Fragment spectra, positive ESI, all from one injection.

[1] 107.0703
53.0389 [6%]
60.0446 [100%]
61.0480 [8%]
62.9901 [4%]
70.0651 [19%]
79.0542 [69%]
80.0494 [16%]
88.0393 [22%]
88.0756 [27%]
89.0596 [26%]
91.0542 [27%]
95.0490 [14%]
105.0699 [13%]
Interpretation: Precursor loses H2O to 89.0596. Low-mass fragments fit 89.0596 C4H9O2+, 70.0651 C4H8N+, 60.0446 C2H6NO+. Commonly read as 89.0596 (polyethylene glycol unit), 70.0651 (proline immonium), though other structures fit. Eluted at 24 s.

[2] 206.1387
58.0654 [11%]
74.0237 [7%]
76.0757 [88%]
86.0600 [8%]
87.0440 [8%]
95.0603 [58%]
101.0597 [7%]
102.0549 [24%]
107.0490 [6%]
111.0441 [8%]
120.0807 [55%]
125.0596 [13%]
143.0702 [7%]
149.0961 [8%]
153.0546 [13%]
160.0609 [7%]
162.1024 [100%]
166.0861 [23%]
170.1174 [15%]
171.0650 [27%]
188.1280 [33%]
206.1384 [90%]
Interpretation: Ion formula C9H20NO4+; adduct and structure open. Confidence 1.00. Eluted at 27 s.
Peak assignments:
- 206.1384 C9H20NO4+ precursor
- 188.1280 C9H18NO3+ loss of H2O
- 170.1174 C9H16NO2+ loss of 2 H2O
- 143.0702 C7H11O3+ loss of C2H9NO
- 125.0596 C7H9O2+ loss of C2H11NO2
- 120.0807 C8H10N+ loss of CH10O4
- 111.0441 C6H7O2+ loss of C3H13NO2
- 107.0490 C7H7O+ loss of C2H13NO3
- 102.0549 C4H8NO2+
- 101.0597 C5H9O2+
- 87.0440 C4H7O2+
- 86.0600 C4H8NO+
- 76.0757 C3H10NO+
- 74.0237 C2H4NO2+
- 58.0654 C3H8N+

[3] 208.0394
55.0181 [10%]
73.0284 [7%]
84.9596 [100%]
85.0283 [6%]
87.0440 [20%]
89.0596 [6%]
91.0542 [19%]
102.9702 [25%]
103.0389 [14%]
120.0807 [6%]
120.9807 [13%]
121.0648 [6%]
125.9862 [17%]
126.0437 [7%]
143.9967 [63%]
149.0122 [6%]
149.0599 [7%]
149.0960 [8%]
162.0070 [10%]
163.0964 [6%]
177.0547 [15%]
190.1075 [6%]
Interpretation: Reads as calcium adduct ion (CaC7H10N3O2+). A better scan would help confirm this. Confidence 0.79. Eluted at 20 s.

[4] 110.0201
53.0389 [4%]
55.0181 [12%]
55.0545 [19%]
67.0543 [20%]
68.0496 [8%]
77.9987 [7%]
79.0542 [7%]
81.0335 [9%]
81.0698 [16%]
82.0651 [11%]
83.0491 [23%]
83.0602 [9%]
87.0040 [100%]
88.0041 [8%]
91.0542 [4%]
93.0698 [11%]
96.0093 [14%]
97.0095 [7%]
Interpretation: Reads as magnesium adduct ion (MgC2H4N3O+). A better scan would help confirm this. Confidence 0.89. Eluted at 25 s.

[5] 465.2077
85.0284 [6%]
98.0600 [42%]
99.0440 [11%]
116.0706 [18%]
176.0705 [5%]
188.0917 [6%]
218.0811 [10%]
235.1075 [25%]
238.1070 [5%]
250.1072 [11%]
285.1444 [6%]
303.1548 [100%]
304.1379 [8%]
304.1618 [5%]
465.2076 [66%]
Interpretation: Tentatively COC1=C(NC(CCC(N)=O)COC2OC(CO)C(O)C(O)C2O)CC(O)(CO)CC1=O or a related isomer (C19H32N2O11, [M+H]+). Confidence 0.52. Eluted at 22 s.
Peak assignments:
- 465.2076 C19H33N2O11+ precursor
- 304.1379 C13H22NO7+
- 303.1548 C13H23N2O6+
- 285.1444 C13H21N2O5+
- 250.1072 C13H16NO4+
- 238.1070 C12H16NO4+
- 235.1075 C12H15N2O3+
- 218.0811 C12H12NO3+
- 188.0917 C8H14NO4+
- 176.0705 C10H10NO2+
- 116.0706 C5H10NO2+
- 99.0440 C5H7O2+
- 98.0600 C5H8NO+
- 85.0284 C4H5O2+
Possible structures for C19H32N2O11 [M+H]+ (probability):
- COC1=C(NC(CCC(N)=O)COC2OC(CO)C(O)C(O)C2O)CC(O)(CO)CC1=O: 26%
- COC1=C(NC(CCC(N)=O)COC2C(CO)OC(O)C(O)C2O)CC(O)(CO)CC1=O: 13%
- something else: 61%

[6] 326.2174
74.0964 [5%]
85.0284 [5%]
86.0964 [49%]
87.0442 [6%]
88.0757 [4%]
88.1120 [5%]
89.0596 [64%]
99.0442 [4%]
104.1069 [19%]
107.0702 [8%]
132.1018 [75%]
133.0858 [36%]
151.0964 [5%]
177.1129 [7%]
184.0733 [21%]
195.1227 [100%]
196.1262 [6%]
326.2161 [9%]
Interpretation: Tentative composition C14H32NO7+. Another ion of the same compound would help confirm this. Confidence 0.74. Eluted at 26 s.
Peak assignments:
- 326.2161 C14H32NO7+ precursor
- 195.1227 C8H19O5+
- 177.1129 C8H17O4+
- 151.0964 C6H15O4+
- 133.0858 C6H13O3+
- 132.1018 C6H14NO2+
- 107.0702 C4H11O3+
- 104.1069 C5H14NO+
- 99.0442 C5H7O2+
- 89.0596 C4H9O2+
- 88.1120 C5H14N+
- 88.0757 C4H10NO+
- 87.0442 C4H7O2+
- 86.0964 C5H12N+
- 85.0284 C4H5O2+
- 74.0964 C4H12N+

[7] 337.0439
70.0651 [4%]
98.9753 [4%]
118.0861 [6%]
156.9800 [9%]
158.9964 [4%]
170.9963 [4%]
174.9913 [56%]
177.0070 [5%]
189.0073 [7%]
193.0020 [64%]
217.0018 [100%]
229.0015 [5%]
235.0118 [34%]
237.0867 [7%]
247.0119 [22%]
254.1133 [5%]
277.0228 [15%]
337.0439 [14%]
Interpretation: Reads as metal adduct ion. Confidence 0.84. Eluted at 20 s.

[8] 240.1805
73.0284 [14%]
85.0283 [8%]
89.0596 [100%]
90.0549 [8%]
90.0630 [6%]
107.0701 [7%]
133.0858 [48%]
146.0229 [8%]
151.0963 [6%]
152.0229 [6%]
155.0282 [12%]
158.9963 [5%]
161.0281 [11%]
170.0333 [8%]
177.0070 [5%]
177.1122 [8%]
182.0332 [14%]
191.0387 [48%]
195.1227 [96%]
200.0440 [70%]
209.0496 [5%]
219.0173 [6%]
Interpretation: Tentative composition C10H26NO5+. Confidence 0.64. Eluted at 20 s.
Peak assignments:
- 195.1227 C8H19O5+ loss of C2H7N
- 177.1122 C8H17O4+ loss of C2H9NO
- 151.0963 C6H15O4+ loss of C4H11NO
- 107.0701 C4H11O3+
- 89.0596 C4H9O2+
- 85.0283 C4H5O2+
- 73.0284 C3H5O2+
Possible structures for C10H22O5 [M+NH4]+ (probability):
- 3,6,9,12-Tetraoxatetradecan-1-ol, CCOCCOCCOCCOCCO: 38%
- something else: 62%

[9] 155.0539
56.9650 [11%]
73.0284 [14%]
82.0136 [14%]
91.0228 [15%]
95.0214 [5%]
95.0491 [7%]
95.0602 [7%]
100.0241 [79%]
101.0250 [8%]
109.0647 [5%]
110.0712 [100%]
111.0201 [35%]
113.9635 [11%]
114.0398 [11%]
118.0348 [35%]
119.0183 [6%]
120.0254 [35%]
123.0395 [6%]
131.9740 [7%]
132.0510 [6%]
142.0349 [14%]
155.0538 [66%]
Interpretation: C3H8N4NaO2+; most likely C3H8N4O2 as [M+Na]+. No structure assigned. Much of the strong signal is not assigned to this ion. Eluted at 18 s.

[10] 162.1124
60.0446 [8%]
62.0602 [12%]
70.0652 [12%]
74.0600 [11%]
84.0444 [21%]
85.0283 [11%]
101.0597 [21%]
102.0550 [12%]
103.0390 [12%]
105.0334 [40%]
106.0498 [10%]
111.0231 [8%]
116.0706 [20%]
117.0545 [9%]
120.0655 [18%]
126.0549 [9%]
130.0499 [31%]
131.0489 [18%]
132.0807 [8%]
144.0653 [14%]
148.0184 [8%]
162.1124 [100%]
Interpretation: Ion formula C7H16NO3+; adduct and structure open. Confidence 0.99. Eluted at 22 s.
Peak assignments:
- 162.1124 C7H16NO3+ precursor
- 120.0655 C4H10NO3+ loss of C3H6
- 117.0545 C5H9O3+ loss of C2H7N
- 116.0706 C5H10NO2+ loss of C2H6O
- 106.0498 C3H8NO3+ loss of C4H8
- 103.0390 C4H7O3+ loss of C3H9N
- 102.0550 C4H8NO2+ loss of C3H8O
- 101.0597 C5H9O2+ loss of C2H7NO
- 85.0283 C4H5O2+ loss of C3H11NO
- 84.0444 C4H6NO+ loss of C3H10O2
- 74.0600 C3H8NO+ loss of C4H8O2
- 70.0652 C4H8N+ loss of C3H8O3
- 62.0602 C2H8NO+
- 60.0446 C2H6NO+

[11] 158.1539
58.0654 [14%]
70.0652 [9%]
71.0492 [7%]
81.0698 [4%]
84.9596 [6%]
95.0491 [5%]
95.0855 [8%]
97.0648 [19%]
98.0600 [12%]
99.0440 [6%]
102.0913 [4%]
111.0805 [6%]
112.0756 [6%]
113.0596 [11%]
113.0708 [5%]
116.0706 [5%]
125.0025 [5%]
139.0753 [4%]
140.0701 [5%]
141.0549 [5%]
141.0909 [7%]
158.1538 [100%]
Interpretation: C9H20NO+; most likely C9H19NO as [M+H]+. No structure assigned. Eluted at 23 s.

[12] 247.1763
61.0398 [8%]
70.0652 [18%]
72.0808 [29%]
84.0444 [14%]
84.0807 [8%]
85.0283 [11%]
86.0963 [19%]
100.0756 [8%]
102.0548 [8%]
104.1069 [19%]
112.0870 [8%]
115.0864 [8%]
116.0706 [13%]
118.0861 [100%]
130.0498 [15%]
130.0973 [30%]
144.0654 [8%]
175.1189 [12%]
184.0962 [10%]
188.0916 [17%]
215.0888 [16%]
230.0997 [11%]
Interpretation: Low-mass fragments fit 144.0654 C6H10NO3+, 130.0973 C5H12N3O+, 130.0498 C5H8NO3+, 118.0861 C5H12NO2+, 116.0706 C5H10NO2+, 115.0864 C5H11N2O+, 112.0870 C5H10N3+, 104.1069 C5H14NO+, 102.0548 C4H8NO2+, 100.0756 C5H10NO+, 86.0963 C5H12N+, 84.0807 C5H10N+, 84.0444 C4H6NO+, 72.0808 C4H10N+, 70.0652 C4H8N+. Commonly read as 104.1069 (choline), 86.0963 (leucine or isoleucine immonium), 70.0652 (proline immonium), though other structures fit. Candidate ion formulas, none certain: C10H23N4O3+ (82% of fragment height). Eluted at 20 s.

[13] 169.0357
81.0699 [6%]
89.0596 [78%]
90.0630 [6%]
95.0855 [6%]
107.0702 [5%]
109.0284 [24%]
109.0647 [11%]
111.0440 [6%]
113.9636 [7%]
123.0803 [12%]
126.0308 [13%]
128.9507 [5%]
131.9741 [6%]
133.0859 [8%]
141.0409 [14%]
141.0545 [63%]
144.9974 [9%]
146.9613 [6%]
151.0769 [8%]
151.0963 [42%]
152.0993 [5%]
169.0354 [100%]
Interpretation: Ion formula C5H5N4O3+; adduct and structure open. A better scan would help confirm this. Eluted at 24 s.

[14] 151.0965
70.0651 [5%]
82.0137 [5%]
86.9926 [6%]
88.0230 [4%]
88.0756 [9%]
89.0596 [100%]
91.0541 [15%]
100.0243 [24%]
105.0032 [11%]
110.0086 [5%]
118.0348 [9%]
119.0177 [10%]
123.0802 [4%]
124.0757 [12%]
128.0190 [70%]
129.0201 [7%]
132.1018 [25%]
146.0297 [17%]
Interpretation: Likely Triethylene glycol, OCCOCCOCCO (C6H14O4, [M+H]+). Much of the strong signal is not assigned to this ion. Eluted at 20 s.

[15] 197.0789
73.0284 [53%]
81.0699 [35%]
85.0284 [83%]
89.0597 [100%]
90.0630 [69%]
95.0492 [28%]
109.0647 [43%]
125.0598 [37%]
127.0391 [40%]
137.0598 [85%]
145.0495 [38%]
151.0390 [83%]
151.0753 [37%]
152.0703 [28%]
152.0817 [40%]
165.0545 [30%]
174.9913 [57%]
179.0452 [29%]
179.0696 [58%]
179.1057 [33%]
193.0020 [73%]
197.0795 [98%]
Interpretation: Low-mass fragments fit 152.0817 C7H10N3O+, 152.0703 C8H10NO2+, 145.0495 C6H9O4+, 127.0391 C6H7O3+, 125.0598 C7H9O2+, 109.0647 C7H9O+, 89.0597 C4H9O2+, 85.0284 C4H5O2+, 81.0699 C6H9+, 73.0284 C3H5O2+. Commonly read as 89.0597 (polyethylene glycol unit), though other structures fit. Eluted at 21 s.

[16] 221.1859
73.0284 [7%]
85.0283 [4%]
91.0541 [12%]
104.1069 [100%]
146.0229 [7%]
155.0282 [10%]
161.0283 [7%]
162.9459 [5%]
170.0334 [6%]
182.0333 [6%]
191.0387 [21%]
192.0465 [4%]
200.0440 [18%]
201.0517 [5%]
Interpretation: Low-mass fragments fit 104.1069 C5H14NO+. Commonly read as 104.1069 (choline), though other structures fit. Eluted at 17 s.

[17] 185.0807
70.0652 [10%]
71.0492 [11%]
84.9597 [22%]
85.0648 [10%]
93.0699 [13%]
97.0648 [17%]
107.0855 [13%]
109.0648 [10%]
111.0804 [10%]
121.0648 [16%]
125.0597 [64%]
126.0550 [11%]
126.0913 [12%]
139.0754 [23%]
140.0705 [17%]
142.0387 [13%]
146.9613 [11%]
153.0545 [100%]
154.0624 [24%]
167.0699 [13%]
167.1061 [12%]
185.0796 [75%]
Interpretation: C9H13O4+; most likely C9H12O4 as [M+H]+. No structure assigned. Confidence 0.73. Eluted at 24 s.
Peak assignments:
- 185.0796 C9H13O4+ precursor
- 167.0699 C9H11O3+ loss of H2O
- 154.0624 C8H10O3+•
- 153.0545 C8H9O3+ loss of CH4O
- 139.0754 C8H11O2+ loss of CH2O2
- 125.0597 C7H9O2+ loss of C2H4O2
- 121.0648 C8H9O+ loss of CH2O2 + H2O
- 111.0804 C7H11O+ loss of C2H2O3
- 109.0648 C7H9O+ loss of C2H4O3
- 107.0855 C8H11+ loss of CH2O4
- 97.0648 C6H9O+ loss of C3H4O3
- 93.0699 C7H9+ loss of C2H4O4
- 85.0648 C5H9O+
- 71.0492 C4H7O+

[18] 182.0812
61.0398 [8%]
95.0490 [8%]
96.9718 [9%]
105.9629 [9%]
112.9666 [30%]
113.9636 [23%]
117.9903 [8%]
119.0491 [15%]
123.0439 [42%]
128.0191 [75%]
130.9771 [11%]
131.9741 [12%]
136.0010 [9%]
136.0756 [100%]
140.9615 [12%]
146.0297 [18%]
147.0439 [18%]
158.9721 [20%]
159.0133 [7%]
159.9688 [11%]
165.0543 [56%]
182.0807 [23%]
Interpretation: Likely Tyrosine, NC(Cc1ccc(O)cc1)C(=O)O (C9H11NO3, [M+H]+). Likely class: Carboxylic acids and derivatives. Confidence 0.83. Eluted at 19 s.
Peak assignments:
- 182.0807 C9H12NO3+ precursor
- 165.0543 C9H9O3+ loss of NH3
- 147.0439 C9H7O2+ loss of H2O + NH3
- 136.0756 C8H10NO+ tyrosine immonium
- 123.0439 C7H7O2+ loss of C2H5NO
- 119.0491 C8H7O+ loss of CH5NO2
- 95.0490 C6H7O+ loss of C3H5NO2
Possible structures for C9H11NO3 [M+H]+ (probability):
- Tyrosine, NC(Cc1ccc(O)cc1)C(=O)O: 83%
- something else: 17%

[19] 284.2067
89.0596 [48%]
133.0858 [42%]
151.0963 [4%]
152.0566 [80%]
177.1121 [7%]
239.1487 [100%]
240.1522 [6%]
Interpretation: Tentative composition C12H30NO6+. Confidence 0.58. Eluted at 25 s.
Peak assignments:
- 239.1487 C10H23O6+ loss of C2H7N
- 151.0963 C6H15O4+
- 133.0858 C6H13O3+
- 89.0596 C4H9O2+
Possible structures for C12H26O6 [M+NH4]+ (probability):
- 3,6,9,12,15-Pentaoxaheptadecan-1-ol, CCOCCOCCOCCOCCOCCO: 26%
- something else: 74%

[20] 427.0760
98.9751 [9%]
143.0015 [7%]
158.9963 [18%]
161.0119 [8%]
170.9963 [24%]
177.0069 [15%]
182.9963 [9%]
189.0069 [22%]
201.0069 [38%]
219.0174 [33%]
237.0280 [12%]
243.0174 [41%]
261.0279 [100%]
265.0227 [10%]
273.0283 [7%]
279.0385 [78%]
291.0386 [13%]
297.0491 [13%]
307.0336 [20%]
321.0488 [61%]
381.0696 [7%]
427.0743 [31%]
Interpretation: Precursor loses C6H10O5 to 265.0227. Candidate ion formulas, none certain: C12H19N4O11S+ (97% of fragment height). Eluted at 17 s.

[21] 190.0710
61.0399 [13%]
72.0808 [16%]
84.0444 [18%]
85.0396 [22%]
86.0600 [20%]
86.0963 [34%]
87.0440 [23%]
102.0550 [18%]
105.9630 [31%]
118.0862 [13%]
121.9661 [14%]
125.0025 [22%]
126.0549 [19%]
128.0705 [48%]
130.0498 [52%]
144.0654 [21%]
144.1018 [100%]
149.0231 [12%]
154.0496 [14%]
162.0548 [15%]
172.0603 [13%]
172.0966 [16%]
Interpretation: C7H12NO5+; most likely C7H11NO5 as [M+H]+. No structure assigned. Likely class: Carboxylic acids and derivatives. Confidence 0.97. Eluted at 24 s.
Peak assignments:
- 172.0603 C7H10NO4+ loss of H2O
- 154.0496 C7H8NO3+ loss of 2 H2O
- 144.0654 C6H10NO3+ loss of CH2O2
- 130.0498 C5H8NO3+ loss of C2H4O2
- 128.0705 C6H10NO2+ loss of CH2O3
- 126.0549 C6H8NO2+ loss of CH2O2 + H2O
- 118.0862 C5H12NO2+ loss of C2O3
- 102.0550 C4H8NO2+ loss of C3H4O3
- 87.0440 C4H7O2+
- 86.0600 C4H8NO+
- 84.0444 C4H6NO+
- 72.0808 C4H10N+

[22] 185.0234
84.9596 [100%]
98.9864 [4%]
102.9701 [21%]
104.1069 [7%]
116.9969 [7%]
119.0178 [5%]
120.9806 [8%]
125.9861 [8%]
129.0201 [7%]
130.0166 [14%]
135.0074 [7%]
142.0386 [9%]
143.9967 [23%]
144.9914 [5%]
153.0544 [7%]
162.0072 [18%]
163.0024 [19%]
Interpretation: Reads as calcium adduct ion (CaC5H9N2O3+). Confidence 0.72. Eluted at 18 s.

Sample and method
Source given for the study: built environment
Mass spectrometer: Q Exactive
Sample: material: cloth surface swab; setting: research building; method: C18 positive ESI Q Exactive Plus; extract: 50% ethanol; surface location: floor_office
Data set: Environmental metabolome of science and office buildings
Keywords: built environment
